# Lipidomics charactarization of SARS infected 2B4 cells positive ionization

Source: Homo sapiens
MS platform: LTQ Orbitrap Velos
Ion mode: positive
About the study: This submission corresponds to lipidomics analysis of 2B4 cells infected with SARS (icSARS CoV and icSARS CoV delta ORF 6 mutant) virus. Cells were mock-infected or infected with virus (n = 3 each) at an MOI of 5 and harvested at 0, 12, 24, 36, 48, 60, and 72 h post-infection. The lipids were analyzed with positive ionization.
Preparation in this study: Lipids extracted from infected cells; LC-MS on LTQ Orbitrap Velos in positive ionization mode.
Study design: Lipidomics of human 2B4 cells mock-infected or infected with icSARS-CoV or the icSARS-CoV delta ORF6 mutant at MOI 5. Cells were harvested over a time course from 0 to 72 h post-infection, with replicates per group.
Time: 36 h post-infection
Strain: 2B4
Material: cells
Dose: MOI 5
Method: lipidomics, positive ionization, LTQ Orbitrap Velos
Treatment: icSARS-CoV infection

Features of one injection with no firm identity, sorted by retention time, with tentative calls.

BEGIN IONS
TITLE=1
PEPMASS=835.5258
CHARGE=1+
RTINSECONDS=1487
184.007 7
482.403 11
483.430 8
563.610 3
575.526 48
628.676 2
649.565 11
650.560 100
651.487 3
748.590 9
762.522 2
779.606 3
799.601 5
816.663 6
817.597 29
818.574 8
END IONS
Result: Tentative composition C43H80O13P+. A better scan would help confirm this.

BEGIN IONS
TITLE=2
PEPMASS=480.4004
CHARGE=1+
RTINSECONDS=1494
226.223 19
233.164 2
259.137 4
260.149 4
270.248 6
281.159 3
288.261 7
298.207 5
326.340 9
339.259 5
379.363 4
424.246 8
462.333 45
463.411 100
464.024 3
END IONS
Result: Tentative composition C29H54NO4+. A better scan would help confirm this.

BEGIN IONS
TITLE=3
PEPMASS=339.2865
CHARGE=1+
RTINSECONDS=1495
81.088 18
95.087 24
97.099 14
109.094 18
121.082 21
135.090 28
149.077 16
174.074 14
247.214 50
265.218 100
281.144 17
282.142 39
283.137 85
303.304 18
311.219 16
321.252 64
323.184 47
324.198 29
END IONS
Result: Tentative composition C21H39O3+. A better scan would help confirm this. Much of the strong signal is not assigned to this ion.

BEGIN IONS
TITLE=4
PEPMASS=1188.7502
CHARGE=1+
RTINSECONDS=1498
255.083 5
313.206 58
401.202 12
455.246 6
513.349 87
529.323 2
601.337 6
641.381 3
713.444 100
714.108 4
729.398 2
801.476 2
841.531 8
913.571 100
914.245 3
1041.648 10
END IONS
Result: Tentative composition C63H106N5O16+. A better scan would help confirm this.
Peaks:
  313.206: C11H29N4O6+
  713.444: C39H61N4O8+
  841.531: C39H77N4O15+
  1041.648: C53H93N4O16+

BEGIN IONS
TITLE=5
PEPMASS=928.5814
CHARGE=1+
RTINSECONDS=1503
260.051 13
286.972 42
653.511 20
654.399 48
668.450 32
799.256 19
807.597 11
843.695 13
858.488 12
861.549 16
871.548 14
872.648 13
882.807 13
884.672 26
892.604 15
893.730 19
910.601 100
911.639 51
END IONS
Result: Tentative composition C49H87NO13P+. Another ion of the same compound would help confirm this.

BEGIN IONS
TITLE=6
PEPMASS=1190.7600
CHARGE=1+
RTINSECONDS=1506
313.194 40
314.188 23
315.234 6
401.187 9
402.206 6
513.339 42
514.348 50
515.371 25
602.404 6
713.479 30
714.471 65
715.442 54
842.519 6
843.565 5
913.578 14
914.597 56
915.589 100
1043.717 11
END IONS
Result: Tentative composition C63H106N5O16+. What was isolated is the M+2 isotope of that ion.

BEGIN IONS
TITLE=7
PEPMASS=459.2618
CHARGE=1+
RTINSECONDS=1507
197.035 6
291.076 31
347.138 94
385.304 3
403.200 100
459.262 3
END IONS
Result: Tentative composition C27H40O4P+.
Peaks:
  197.035: C9H10O3P+
  291.076: C15H16O4P+
  347.138: C19H24O4P+
  403.200: C23H32O4P+
  459.262: precursor

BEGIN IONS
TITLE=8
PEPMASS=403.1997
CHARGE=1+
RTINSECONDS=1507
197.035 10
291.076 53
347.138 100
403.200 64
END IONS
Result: Tentative composition C23H32O4P+.
Ranked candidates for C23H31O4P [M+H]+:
  Cc1cc2c(c(C(C)(C)C)c1)OP(=O)(O)Oc1c(cc(C)cc1C(C)(C)C)C2, p=0.31
  other, p=0.69
Peaks:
  197.035: C9H10O3P+
  291.076: C15H16O4P+
  347.138: C19H24O4P+
  403.200: precursor
